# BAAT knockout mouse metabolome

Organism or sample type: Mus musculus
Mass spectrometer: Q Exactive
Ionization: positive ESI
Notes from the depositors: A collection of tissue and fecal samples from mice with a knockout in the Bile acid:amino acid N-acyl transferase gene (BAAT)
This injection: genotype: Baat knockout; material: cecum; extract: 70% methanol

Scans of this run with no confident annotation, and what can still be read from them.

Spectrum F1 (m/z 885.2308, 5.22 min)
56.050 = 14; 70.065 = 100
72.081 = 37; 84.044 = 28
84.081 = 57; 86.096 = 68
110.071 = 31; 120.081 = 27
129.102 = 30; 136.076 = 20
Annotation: Low-mass fragments fit 136.076 C8H10NO+, 129.102 C6H13N2O+, 120.081 C8H10N+, 110.071 C5H8N3+, 86.096 C5H12N+, 84.081 C5H10N+, 84.044 C4H6NO+, 72.081 C4H10N+, 70.065 C4H8N+, 56.050 C3H6N+. Possible markers: 136.076 (tyrosine immonium), 120.081 (phenylalanine immonium), 110.071 (histidine immonium).

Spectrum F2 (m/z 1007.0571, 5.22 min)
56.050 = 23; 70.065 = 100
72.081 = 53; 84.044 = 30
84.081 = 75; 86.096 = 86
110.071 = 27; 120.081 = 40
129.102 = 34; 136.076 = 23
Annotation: Low-mass fragments fit 136.076 C8H10NO+, 129.102 C6H13N2O+, 120.081 C8H10N+, 110.071 C5H8N3+, 86.096 C5H12N+, 84.081 C5H10N+, 84.044 C4H6NO+, 72.081 C4H10N+, 70.065 C4H8N+, 56.050 C3H6N+. Possible markers: 136.076 (tyrosine immonium), 120.081 (phenylalanine immonium), 110.071 (histidine immonium).

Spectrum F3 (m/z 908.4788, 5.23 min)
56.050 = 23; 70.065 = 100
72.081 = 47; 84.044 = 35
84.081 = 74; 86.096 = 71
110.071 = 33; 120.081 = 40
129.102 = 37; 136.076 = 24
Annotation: Low-mass fragments fit 136.076 C8H10NO+, 129.102 C6H13N2O+, 120.081 C8H10N+, 110.071 C5H8N3+, 86.096 C5H12N+, 84.081 C5H10N+, 84.044 C4H6NO+, 72.081 C4H10N+, 70.065 C4H8N+, 56.050 C3H6N+. Possible markers: 136.076 (tyrosine immonium), 120.081 (phenylalanine immonium), 110.071 (histidine immonium).

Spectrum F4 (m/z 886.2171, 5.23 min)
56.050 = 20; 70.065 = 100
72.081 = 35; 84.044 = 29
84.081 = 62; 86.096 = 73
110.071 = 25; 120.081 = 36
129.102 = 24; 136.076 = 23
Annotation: Low-mass fragments fit 136.076 C8H10NO+, 129.102 C6H13N2O+, 120.081 C8H10N+, 110.071 C5H8N3+, 86.096 C5H12N+, 84.081 C5H10N+, 84.044 C4H6NO+, 72.081 C4H10N+, 70.065 C4H8N+, 56.050 C3H6N+. Possible markers: 136.076 (tyrosine immonium), 120.081 (phenylalanine immonium), 110.071 (histidine immonium).

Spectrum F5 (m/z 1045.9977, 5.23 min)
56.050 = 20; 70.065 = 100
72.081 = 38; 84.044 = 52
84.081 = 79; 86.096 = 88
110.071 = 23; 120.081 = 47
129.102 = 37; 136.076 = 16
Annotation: Low-mass fragments fit 136.076 C8H10NO+, 129.102 C6H13N2O+, 120.081 C8H10N+, 110.071 C5H8N3+, 86.096 C5H12N+, 84.081 C5H10N+, 84.044 C4H6NO+, 72.081 C4H10N+, 70.065 C4H8N+, 56.050 C3H6N+. Possible markers: 136.076 (tyrosine immonium), 120.081 (phenylalanine immonium), 110.071 (histidine immonium).

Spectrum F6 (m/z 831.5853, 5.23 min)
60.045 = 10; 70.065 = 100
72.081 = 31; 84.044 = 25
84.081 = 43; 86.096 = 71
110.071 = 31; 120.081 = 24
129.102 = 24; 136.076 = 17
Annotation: Low-mass fragments fit 136.076 C8H10NO+, 129.102 C6H13N2O+, 120.081 C8H10N+, 110.071 C5H8N3+, 86.096 C5H12N+, 84.081 C5H10N+, 84.044 C4H6NO+, 72.081 C4H10N+, 70.065 C4H8N+, 60.045 C2H6NO+. Possible markers: 136.076 (tyrosine immonium), 120.081 (phenylalanine immonium), 110.071 (histidine immonium).

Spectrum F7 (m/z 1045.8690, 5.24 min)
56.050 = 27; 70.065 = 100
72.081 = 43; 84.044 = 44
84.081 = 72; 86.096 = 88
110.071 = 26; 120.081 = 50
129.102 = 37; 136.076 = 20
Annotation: Low-mass fragments fit 136.076 C8H10NO+, 129.102 C6H13N2O+, 120.081 C8H10N+, 110.071 C5H8N3+, 86.096 C5H12N+, 84.081 C5H10N+, 84.044 C4H6NO+, 72.081 C4H10N+, 70.065 C4H8N+, 56.050 C3H6N+. Possible markers: 136.076 (tyrosine immonium), 120.081 (phenylalanine immonium), 110.071 (histidine immonium).

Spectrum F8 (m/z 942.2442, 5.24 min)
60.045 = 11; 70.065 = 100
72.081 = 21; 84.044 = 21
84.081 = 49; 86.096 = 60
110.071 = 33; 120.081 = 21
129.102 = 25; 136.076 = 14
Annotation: Low-mass fragments fit 136.076 C8H10NO+, 129.102 C6H13N2O+, 120.081 C8H10N+, 110.071 C5H8N3+, 86.096 C5H12N+, 84.081 C5H10N+, 84.044 C4H6NO+, 72.081 C4H10N+, 70.065 C4H8N+, 60.045 C2H6NO+. Possible markers: 120.081 (phenylalanine immonium), 110.071 (histidine immonium), 86.096 (leucine or isoleucine immonium).

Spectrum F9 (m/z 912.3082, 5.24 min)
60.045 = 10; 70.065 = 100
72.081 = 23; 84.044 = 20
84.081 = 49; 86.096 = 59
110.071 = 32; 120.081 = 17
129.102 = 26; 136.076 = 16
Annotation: Low-mass fragments fit 136.076 C8H10NO+, 129.102 C6H13N2O+, 120.081 C8H10N+, 110.071 C5H8N3+, 86.096 C5H12N+, 84.081 C5H10N+, 84.044 C4H6NO+, 72.081 C4H10N+, 70.065 C4H8N+, 60.045 C2H6NO+. Possible markers: 136.076 (tyrosine immonium), 120.081 (phenylalanine immonium), 110.071 (histidine immonium).

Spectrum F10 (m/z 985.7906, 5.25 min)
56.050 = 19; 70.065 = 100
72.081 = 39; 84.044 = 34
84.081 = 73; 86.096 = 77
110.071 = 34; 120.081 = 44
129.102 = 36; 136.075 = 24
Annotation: Low-mass fragments fit 136.075 C8H10NO+, 129.102 C6H13N2O+, 120.081 C8H10N+, 110.071 C5H8N3+, 86.096 C5H12N+, 84.081 C5H10N+, 84.044 C4H6NO+, 72.081 C4H10N+, 70.065 C4H8N+, 56.050 C3H6N+. Possible markers: 136.075 (tyrosine immonium), 120.081 (phenylalanine immonium), 110.071 (histidine immonium).

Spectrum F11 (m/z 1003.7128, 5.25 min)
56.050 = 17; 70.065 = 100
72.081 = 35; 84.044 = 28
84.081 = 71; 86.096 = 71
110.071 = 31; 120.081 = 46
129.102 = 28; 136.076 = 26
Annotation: Low-mass fragments fit 136.076 C8H10NO+, 129.102 C6H13N2O+, 120.081 C8H10N+, 110.071 C5H8N3+, 86.096 C5H12N+, 84.081 C5H10N+, 84.044 C4H6NO+, 72.081 C4H10N+, 70.065 C4H8N+, 56.050 C3H6N+. Possible markers: 136.076 (tyrosine immonium), 120.081 (phenylalanine immonium), 110.071 (histidine immonium).

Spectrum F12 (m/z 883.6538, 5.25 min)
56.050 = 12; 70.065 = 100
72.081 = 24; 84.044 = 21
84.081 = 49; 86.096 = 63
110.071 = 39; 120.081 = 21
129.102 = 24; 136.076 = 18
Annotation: Low-mass fragments fit 136.076 C8H10NO+, 129.102 C6H13N2O+, 120.081 C8H10N+, 110.071 C5H8N3+, 86.096 C5H12N+, 84.081 C5H10N+, 84.044 C4H6NO+, 72.081 C4H10N+, 70.065 C4H8N+, 56.050 C3H6N+. Possible markers: 136.076 (tyrosine immonium), 120.081 (phenylalanine immonium), 110.071 (histidine immonium).

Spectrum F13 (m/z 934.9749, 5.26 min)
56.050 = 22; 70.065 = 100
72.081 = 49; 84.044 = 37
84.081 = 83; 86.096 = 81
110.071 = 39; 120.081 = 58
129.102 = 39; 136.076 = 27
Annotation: Low-mass fragments fit 136.076 C8H10NO+, 129.102 C6H13N2O+, 120.081 C8H10N+, 110.071 C5H8N3+, 86.096 C5H12N+, 84.081 C5H10N+, 84.044 C4H6NO+, 72.081 C4H10N+, 70.065 C4H8N+, 56.050 C3H6N+. Possible markers: 136.076 (tyrosine immonium), 120.081 (phenylalanine immonium), 110.071 (histidine immonium).

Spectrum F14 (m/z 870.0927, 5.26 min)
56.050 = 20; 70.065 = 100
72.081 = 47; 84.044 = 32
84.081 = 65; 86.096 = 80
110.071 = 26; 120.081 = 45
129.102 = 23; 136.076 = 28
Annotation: Low-mass fragments fit 136.076 C8H10NO+, 129.102 C6H13N2O+, 120.081 C8H10N+, 110.071 C5H8N3+, 86.096 C5H12N+, 84.081 C5H10N+, 84.044 C4H6NO+, 72.081 C4H10N+, 70.065 C4H8N+, 56.050 C3H6N+. Possible markers: 136.076 (tyrosine immonium), 120.081 (phenylalanine immonium), 110.071 (histidine immonium).

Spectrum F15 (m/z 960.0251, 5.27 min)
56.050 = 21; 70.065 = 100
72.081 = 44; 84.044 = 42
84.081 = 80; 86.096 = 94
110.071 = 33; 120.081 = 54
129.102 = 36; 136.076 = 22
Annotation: Low-mass fragments fit 136.076 C8H10NO+, 129.102 C6H13N2O+, 120.081 C8H10N+, 110.071 C5H8N3+, 86.096 C5H12N+, 84.081 C5H10N+, 84.044 C4H6NO+, 72.081 C4H10N+, 70.065 C4H8N+, 56.050 C3H6N+. Possible markers: 136.076 (tyrosine immonium), 120.081 (phenylalanine immonium), 110.071 (histidine immonium).

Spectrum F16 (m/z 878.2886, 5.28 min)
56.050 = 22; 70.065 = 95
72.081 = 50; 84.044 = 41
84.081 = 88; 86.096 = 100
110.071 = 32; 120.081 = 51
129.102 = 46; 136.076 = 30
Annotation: Low-mass fragments fit 136.076 C8H10NO+, 129.102 C6H13N2O+, 120.081 C8H10N+, 110.071 C5H8N3+, 86.096 C5H12N+, 84.081 C5H10N+, 84.044 C4H6NO+, 72.081 C4H10N+, 70.065 C4H8N+, 56.050 C3H6N+. Possible markers: 136.076 (tyrosine immonium), 120.081 (phenylalanine immonium), 110.071 (histidine immonium).

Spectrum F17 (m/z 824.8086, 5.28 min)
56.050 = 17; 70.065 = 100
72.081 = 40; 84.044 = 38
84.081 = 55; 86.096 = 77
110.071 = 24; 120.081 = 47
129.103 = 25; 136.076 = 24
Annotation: Low-mass fragments fit 136.076 C8H10NO+, 129.103 C6H13N2O+, 120.081 C8H10N+, 110.071 C5H8N3+, 86.096 C5H12N+, 84.081 C5H10N+, 84.044 C4H6NO+, 72.081 C4H10N+, 70.065 C4H8N+, 56.050 C3H6N+. Possible markers: 136.076 (tyrosine immonium), 120.081 (phenylalanine immonium), 110.071 (histidine immonium).

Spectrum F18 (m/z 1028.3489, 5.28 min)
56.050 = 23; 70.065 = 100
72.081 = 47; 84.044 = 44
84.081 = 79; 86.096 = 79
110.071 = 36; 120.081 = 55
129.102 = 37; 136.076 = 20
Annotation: Low-mass fragments fit 136.076 C8H10NO+, 129.102 C6H13N2O+, 120.081 C8H10N+, 110.071 C5H8N3+, 86.096 C5H12N+, 84.081 C5H10N+, 84.044 C4H6NO+, 72.081 C4H10N+, 70.065 C4H8N+, 56.050 C3H6N+. Possible markers: 136.076 (tyrosine immonium), 120.081 (phenylalanine immonium), 110.071 (histidine immonium).

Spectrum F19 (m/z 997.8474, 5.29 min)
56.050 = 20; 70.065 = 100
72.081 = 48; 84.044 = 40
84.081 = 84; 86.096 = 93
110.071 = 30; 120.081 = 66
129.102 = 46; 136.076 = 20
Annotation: Low-mass fragments fit 136.076 C8H10NO+, 129.102 C6H13N2O+, 120.081 C8H10N+, 110.071 C5H8N3+, 86.096 C5H12N+, 84.081 C5H10N+, 84.044 C4H6NO+, 72.081 C4H10N+, 70.065 C4H8N+, 56.050 C3H6N+. Possible markers: 136.076 (tyrosine immonium), 120.081 (phenylalanine immonium), 110.071 (histidine immonium).

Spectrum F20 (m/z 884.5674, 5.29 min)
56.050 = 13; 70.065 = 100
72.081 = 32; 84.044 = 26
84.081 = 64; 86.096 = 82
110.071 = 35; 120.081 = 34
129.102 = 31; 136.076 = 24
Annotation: Low-mass fragments fit 136.076 C8H10NO+, 129.102 C6H13N2O+, 120.081 C8H10N+, 110.071 C5H8N3+, 86.096 C5H12N+, 84.081 C5H10N+, 84.044 C4H6NO+, 72.081 C4H10N+, 70.065 C4H8N+, 56.050 C3H6N+. Possible markers: 136.076 (tyrosine immonium), 120.081 (phenylalanine immonium), 110.071 (histidine immonium).

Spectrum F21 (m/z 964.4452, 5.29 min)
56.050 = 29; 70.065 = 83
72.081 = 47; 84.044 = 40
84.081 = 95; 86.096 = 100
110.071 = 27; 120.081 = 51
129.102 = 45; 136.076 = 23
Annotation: Low-mass fragments fit 136.076 C8H10NO+, 129.102 C6H13N2O+, 120.081 C8H10N+, 110.071 C5H8N3+, 86.096 C5H12N+, 84.081 C5H10N+, 84.044 C4H6NO+, 72.081 C4H10N+, 70.065 C4H8N+, 56.050 C3H6N+. Possible markers: 136.076 (tyrosine immonium), 120.081 (phenylalanine immonium), 110.071 (histidine immonium).

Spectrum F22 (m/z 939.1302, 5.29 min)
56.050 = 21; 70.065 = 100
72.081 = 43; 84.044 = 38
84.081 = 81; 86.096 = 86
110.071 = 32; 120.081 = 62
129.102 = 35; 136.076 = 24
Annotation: Low-mass fragments fit 136.076 C8H10NO+, 129.102 C6H13N2O+, 120.081 C8H10N+, 110.071 C5H8N3+, 86.096 C5H12N+, 84.081 C5H10N+, 84.044 C4H6NO+, 72.081 C4H10N+, 70.065 C4H8N+, 56.050 C3H6N+. Possible markers: 136.076 (tyrosine immonium), 120.081 (phenylalanine immonium), 110.071 (histidine immonium).

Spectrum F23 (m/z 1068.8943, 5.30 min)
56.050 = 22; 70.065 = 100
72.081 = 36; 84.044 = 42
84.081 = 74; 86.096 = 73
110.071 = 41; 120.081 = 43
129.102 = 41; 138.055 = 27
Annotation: Low-mass fragments fit 138.055 C7H8NO2+, 129.102 C6H13N2O+, 120.081 C8H10N+, 110.071 C5H8N3+, 86.096 C5H12N+, 84.081 C5H10N+, 84.044 C4H6NO+, 72.081 C4H10N+, 70.065 C4H8N+, 56.050 C3H6N+. Possible markers: 120.081 (phenylalanine immonium), 110.071 (histidine immonium), 86.096 (leucine or isoleucine immonium).

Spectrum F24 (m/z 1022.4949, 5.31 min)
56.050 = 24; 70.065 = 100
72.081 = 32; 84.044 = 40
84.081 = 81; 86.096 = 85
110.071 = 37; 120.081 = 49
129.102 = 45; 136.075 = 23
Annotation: Low-mass fragments fit 136.075 C8H10NO+, 129.102 C6H13N2O+, 120.081 C8H10N+, 110.071 C5H8N3+, 86.096 C5H12N+, 84.081 C5H10N+, 84.044 C4H6NO+, 72.081 C4H10N+, 70.065 C4H8N+, 56.050 C3H6N+. Possible markers: 136.075 (tyrosine immonium), 120.081 (phenylalanine immonium), 110.071 (histidine immonium).

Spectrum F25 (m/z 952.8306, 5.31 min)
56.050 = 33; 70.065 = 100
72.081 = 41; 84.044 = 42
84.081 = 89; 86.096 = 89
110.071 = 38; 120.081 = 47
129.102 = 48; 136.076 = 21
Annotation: Low-mass fragments fit 136.076 C8H10NO+, 129.102 C6H13N2O+, 120.081 C8H10N+, 110.071 C5H8N3+, 86.096 C5H12N+, 84.081 C5H10N+, 84.044 C4H6NO+, 72.081 C4H10N+, 70.065 C4H8N+, 56.050 C3H6N+. Possible markers: 136.076 (tyrosine immonium), 120.081 (phenylalanine immonium), 110.071 (histidine immonium).

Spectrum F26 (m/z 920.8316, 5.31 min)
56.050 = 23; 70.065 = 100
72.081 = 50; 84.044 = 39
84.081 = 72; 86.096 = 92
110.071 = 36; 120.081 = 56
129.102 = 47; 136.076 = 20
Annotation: Low-mass fragments fit 136.076 C8H10NO+, 129.102 C6H13N2O+, 120.081 C8H10N+, 110.071 C5H8N3+, 86.096 C5H12N+, 84.081 C5H10N+, 84.044 C4H6NO+, 72.081 C4H10N+, 70.065 C4H8N+, 56.050 C3H6N+. Possible markers: 136.076 (tyrosine immonium), 120.081 (phenylalanine immonium), 110.071 (histidine immonium).

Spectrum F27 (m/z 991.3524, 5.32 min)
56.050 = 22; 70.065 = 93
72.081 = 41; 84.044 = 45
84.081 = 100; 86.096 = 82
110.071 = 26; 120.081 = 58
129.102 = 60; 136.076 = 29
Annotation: Low-mass fragments fit 136.076 C8H10NO+, 129.102 C6H13N2O+, 120.081 C8H10N+, 110.071 C5H8N3+, 86.096 C5H12N+, 84.081 C5H10N+, 84.044 C4H6NO+, 72.081 C4H10N+, 70.065 C4H8N+, 56.050 C3H6N+. Possible markers: 136.076 (tyrosine immonium), 120.081 (phenylalanine immonium), 110.071 (histidine immonium).

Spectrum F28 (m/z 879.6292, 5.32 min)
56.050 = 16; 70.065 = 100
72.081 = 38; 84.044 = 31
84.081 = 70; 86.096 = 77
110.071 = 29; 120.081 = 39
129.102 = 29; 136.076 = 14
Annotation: Low-mass fragments fit 136.076 C8H10NO+, 129.102 C6H13N2O+, 120.081 C8H10N+, 110.071 C5H8N3+, 86.096 C5H12N+, 84.081 C5H10N+, 84.044 C4H6NO+, 72.081 C4H10N+, 70.065 C4H8N+, 56.050 C3H6N+. Possible markers: 120.081 (phenylalanine immonium), 110.071 (histidine immonium), 86.096 (leucine or isoleucine immonium).

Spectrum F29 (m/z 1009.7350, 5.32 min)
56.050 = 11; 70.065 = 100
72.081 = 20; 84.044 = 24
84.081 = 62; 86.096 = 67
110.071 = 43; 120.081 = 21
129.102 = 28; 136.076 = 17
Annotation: Low-mass fragments fit 136.076 C8H10NO+, 129.102 C6H13N2O+, 120.081 C8H10N+, 110.071 C5H8N3+, 86.096 C5H12N+, 84.081 C5H10N+, 84.044 C4H6NO+, 72.081 C4H10N+, 70.065 C4H8N+, 56.050 C3H6N+. Possible markers: 136.076 (tyrosine immonium), 120.081 (phenylalanine immonium), 110.071 (histidine immonium).

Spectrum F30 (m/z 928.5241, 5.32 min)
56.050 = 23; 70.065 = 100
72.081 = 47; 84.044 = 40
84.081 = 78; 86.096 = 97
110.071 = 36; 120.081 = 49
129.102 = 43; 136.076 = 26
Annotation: Low-mass fragments fit 136.076 C8H10NO+, 129.102 C6H13N2O+, 120.081 C8H10N+, 110.071 C5H8N3+, 86.096 C5H12N+, 84.081 C5H10N+, 84.044 C4H6NO+, 72.081 C4H10N+, 70.065 C4H8N+, 56.050 C3H6N+. Possible markers: 136.076 (tyrosine immonium), 120.081 (phenylalanine immonium), 110.071 (histidine immonium).

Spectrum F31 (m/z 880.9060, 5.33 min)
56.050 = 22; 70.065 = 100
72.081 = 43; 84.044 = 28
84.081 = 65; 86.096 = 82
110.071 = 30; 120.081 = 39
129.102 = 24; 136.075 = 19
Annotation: Low-mass fragments fit 136.075 C8H10NO+, 129.102 C6H13N2O+, 120.081 C8H10N+, 110.071 C5H8N3+, 86.096 C5H12N+, 84.081 C5H10N+, 84.044 C4H6NO+, 72.081 C4H10N+, 70.065 C4H8N+, 56.050 C3H6N+. Possible markers: 136.075 (tyrosine immonium), 120.081 (phenylalanine immonium), 110.071 (histidine immonium).

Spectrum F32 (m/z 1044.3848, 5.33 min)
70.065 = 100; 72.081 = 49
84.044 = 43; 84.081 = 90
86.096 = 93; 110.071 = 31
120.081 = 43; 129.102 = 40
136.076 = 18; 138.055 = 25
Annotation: Low-mass fragments fit 138.055 C7H8NO2+, 136.076 C8H10NO+, 129.102 C6H13N2O+, 120.081 C8H10N+, 110.071 C5H8N3+, 86.096 C5H12N+, 84.081 C5H10N+, 84.044 C4H6NO+, 72.081 C4H10N+, 70.065 C4H8N+. Possible markers: 136.076 (tyrosine immonium), 120.081 (phenylalanine immonium), 110.071 (histidine immonium).

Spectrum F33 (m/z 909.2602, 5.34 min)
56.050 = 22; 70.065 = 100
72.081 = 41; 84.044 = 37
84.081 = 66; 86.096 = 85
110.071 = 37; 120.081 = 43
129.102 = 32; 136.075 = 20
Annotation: Low-mass fragments fit 136.075 C8H10NO+, 129.102 C6H13N2O+, 120.081 C8H10N+, 110.071 C5H8N3+, 86.096 C5H12N+, 84.081 C5H10N+, 84.044 C4H6NO+, 72.081 C4H10N+, 70.065 C4H8N+, 56.050 C3H6N+. Possible markers: 136.075 (tyrosine immonium), 120.081 (phenylalanine immonium), 110.071 (histidine immonium).

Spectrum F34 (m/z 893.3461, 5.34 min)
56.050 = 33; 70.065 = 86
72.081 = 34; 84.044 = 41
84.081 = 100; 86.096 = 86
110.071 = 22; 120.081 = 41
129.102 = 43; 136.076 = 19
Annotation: Low-mass fragments fit 136.076 C8H10NO+, 129.102 C6H13N2O+, 120.081 C8H10N+, 110.071 C5H8N3+, 86.096 C5H12N+, 84.081 C5H10N+, 84.044 C4H6NO+, 72.081 C4H10N+, 70.065 C4H8N+, 56.050 C3H6N+. Possible markers: 136.076 (tyrosine immonium), 120.081 (phenylalanine immonium), 110.071 (histidine immonium).
